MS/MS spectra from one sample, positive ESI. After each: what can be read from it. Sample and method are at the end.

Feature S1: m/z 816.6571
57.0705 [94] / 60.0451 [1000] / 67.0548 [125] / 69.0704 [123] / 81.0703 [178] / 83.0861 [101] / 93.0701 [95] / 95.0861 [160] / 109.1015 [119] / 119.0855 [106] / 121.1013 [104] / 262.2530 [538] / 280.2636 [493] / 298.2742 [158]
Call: Small ions: 119.0855 C9H11+, 109.1015 C8H13+, 95.0861 C7H11+, 93.0701 C7H9+, 83.0861 C6H11+, 81.0703 C6H9+, 69.0704 C5H9+, 67.0548 C5H7+, 60.0451 C2H6NO+, 57.0705 C4H9+. Retention 647 s.

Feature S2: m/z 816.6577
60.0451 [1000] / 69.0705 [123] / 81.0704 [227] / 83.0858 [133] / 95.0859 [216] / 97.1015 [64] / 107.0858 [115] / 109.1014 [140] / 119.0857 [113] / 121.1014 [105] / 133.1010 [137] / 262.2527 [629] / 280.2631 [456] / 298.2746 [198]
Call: Small ions: 119.0857 C9H11+, 109.1014 C8H13+, 107.0858 C8H11+, 97.1015 C7H13+, 95.0859 C7H11+, 83.0858 C6H11+, 81.0704 C6H9+, 69.0705 C5H9+, 60.0451 C2H6NO+. Retention 651 s.

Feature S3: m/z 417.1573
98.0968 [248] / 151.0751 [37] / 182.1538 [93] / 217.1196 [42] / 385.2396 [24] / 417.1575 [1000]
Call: Small ions: 98.0968 C6H12N+. Retention 652 s.

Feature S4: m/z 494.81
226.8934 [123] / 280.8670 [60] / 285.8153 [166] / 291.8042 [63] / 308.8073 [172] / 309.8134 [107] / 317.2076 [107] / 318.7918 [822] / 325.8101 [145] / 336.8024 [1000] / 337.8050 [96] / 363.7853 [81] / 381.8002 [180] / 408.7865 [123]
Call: Reads as inorganic or metal-containing ion. Retention 649 s.

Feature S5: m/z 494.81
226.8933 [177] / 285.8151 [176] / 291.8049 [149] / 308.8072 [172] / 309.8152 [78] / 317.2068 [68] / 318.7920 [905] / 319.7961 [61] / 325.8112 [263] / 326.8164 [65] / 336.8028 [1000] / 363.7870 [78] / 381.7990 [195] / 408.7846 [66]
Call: Reads as inorganic or metal-containing ion. Retention 660 s.

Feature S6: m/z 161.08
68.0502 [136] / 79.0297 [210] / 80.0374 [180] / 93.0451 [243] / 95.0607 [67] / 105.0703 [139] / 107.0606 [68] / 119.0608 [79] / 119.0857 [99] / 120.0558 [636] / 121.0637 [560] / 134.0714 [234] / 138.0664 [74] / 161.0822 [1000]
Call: Small ions: 107.0606 C6H7N2+, 95.0607 C5H7N2+, 93.0451 C5H5N2+, 79.0297 C4H3N2+, 68.0502 C4H6N+. Retention 657 s.

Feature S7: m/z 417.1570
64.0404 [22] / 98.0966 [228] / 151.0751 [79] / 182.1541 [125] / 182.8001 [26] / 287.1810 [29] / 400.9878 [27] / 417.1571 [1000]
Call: Small ions: 98.0966 C6H12N+. Retention 648 s.

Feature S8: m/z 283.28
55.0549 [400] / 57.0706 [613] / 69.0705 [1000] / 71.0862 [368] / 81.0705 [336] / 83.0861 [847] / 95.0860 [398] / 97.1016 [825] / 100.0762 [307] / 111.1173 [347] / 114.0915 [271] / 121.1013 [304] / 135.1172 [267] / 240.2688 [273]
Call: Small ions: 83.0861 C6H11+, 81.0705 C6H9+, 71.0862 C5H11+, 69.0705 C5H9+, 57.0706 C4H9+, 55.0549 C4H7+. Retention 660 s.

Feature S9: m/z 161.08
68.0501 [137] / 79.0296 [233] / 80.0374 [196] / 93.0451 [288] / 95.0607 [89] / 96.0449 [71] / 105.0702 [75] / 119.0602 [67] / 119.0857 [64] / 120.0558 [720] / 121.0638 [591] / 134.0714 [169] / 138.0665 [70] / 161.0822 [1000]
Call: Small ions: 119.0602 C7H7N2+, 96.0449 C5H6NO+, 95.0607 C5H7N2+, 93.0451 C5H5N2+, 79.0296 C4H3N2+, 68.0501 C4H6N+. Retention 653 s.

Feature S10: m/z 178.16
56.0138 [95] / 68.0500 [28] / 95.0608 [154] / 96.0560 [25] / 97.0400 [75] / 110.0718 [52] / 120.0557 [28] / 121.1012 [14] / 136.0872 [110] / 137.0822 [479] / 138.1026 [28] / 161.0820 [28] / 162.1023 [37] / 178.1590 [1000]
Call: Small ions: 68.0500 C4H6N+. Retention 658 s.

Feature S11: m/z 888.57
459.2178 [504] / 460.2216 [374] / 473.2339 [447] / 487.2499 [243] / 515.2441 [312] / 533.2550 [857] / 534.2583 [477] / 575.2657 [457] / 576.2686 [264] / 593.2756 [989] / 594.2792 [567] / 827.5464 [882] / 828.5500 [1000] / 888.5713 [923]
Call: Best ion formula, uncertain: C55H75N4O6+. The selected precursor is its M+1 isotope peak. Retention 651 s.

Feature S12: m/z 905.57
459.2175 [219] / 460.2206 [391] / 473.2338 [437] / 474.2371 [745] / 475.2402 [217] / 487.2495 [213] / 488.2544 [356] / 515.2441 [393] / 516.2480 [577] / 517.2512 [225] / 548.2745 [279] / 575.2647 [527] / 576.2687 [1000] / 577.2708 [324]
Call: Ion C55H75N4O7+, likely [M+H]+ of C55H74N4O7; structure open. Class: Tetrapyrroles and derivatives. The selected precursor is its M+2 isotope peak. Retention 648 s.

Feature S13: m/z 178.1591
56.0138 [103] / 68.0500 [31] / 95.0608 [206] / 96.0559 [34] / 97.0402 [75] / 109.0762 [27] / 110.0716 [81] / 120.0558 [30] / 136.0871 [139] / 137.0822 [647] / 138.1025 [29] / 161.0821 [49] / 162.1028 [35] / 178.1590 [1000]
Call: Not annotated. Retention 654 s.

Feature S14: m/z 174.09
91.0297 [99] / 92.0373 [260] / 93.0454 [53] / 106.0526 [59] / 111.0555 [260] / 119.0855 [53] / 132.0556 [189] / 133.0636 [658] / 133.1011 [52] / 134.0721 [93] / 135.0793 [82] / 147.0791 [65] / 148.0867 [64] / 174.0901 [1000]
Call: Small ions: 132.0556 C7H6N3+, 119.0855 C9H11+. Retention 657 s.

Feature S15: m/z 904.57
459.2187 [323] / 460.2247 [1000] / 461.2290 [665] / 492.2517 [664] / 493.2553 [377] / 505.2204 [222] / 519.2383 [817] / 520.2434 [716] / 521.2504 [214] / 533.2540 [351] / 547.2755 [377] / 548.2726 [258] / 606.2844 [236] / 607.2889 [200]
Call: Ion C55H75N4O7+, likely [M+H]+ of C55H74N4O7; structure open. Class: Tetrapyrroles and derivatives. The selected precursor is its M+1 isotope peak. Retention 658 s.

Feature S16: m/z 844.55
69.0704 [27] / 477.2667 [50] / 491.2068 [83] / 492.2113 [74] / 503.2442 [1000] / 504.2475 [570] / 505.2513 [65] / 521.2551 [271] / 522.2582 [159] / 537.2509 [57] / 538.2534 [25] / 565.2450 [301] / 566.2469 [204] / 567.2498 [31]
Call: Best ion formula, uncertain: C53H71N4O5+. The selected precursor is its M+1 isotope peak. Retention 653 s.

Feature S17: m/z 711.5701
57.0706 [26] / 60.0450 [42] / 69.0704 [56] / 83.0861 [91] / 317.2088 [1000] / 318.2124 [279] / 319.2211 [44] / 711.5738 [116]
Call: Small ions: 83.0861 C6H11+, 69.0704 C5H9+. Retention 650 s.

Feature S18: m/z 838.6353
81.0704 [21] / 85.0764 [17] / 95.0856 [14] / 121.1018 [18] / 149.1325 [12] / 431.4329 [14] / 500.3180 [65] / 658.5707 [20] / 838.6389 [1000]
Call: Small ions: 149.1325 C11H17+, 95.0856 C7H11+, 85.0764 C4H9N2+, 81.0704 C6H9+. Retention 658 s.

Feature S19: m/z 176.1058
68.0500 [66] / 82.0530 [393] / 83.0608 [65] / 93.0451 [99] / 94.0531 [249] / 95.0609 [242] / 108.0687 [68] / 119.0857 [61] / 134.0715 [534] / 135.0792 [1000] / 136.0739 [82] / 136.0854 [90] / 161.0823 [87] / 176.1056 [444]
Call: Small ions: 134.0715 C7H8N3+, 119.0857 C9H11+, 68.0500 C4H6N+. Retention 652 s.

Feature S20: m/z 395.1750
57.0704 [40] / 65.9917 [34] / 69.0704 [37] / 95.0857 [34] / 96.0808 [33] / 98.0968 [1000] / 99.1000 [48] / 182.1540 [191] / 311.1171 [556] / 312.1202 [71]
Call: Small ions: 98.0968 C6H12N+. Retention 659 s.

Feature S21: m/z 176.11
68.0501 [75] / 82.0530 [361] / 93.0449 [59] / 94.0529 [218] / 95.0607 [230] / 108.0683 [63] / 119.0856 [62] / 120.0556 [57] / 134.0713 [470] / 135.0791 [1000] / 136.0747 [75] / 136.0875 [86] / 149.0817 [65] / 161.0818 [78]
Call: Not annotated. Retention 656 s.

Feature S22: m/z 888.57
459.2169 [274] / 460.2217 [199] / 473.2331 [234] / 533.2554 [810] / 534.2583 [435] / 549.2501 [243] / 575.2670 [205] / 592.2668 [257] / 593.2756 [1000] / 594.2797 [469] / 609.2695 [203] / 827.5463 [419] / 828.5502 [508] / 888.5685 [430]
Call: Ion C55H75N4O6+, likely [M+H]+ of C55H74N4O6; structure open. The selected precursor is its M+1 isotope peak. Retention 654 s.

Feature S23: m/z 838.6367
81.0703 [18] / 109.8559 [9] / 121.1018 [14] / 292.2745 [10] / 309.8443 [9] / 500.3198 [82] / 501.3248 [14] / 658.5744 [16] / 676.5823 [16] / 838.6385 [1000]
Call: Small ions: 81.0703 C6H9+. Retention 651 s.

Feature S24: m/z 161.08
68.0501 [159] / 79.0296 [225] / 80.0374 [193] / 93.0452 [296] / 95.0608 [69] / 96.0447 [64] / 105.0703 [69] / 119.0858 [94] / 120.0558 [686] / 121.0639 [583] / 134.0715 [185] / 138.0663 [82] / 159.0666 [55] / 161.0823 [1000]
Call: Small ions: 96.0447 C5H6NO+, 95.0608 C5H7N2+, 93.0452 C5H5N2+, 79.0296 C4H3N2+, 68.0501 C4H6N+. Retention 650 s.

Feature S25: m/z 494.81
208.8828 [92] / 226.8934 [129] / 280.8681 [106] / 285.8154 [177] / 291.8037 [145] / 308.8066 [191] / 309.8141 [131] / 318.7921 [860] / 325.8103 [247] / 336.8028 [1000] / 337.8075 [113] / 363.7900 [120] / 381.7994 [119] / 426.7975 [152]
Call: Reads as inorganic or metal-containing ion. Retention 653 s.

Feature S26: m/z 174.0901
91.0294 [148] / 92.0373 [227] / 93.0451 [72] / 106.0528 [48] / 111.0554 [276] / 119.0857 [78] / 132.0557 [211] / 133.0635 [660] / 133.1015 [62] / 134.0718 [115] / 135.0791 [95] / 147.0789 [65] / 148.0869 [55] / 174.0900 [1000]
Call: Small ions: 132.0557 C7H6N3+, 119.0857 C9H11+. Retention 647 s.

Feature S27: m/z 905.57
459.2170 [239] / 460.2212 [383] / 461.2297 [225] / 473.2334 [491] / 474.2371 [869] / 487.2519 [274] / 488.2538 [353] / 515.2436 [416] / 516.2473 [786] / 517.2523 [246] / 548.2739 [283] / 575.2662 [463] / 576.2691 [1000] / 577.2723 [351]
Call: Ion C55H75N4O7+, likely [M+H]+ of C55H74N4O7; structure open. The selected precursor is its M+2 isotope peak. Retention 651 s.

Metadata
Source: Euphorbiaceae
MS platform: Q-Exactive Plus
Preparation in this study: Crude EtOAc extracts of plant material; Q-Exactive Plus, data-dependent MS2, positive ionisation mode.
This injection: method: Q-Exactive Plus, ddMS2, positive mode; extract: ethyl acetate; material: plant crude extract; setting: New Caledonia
Data set: New Caledonian Euphorbiaceae part1
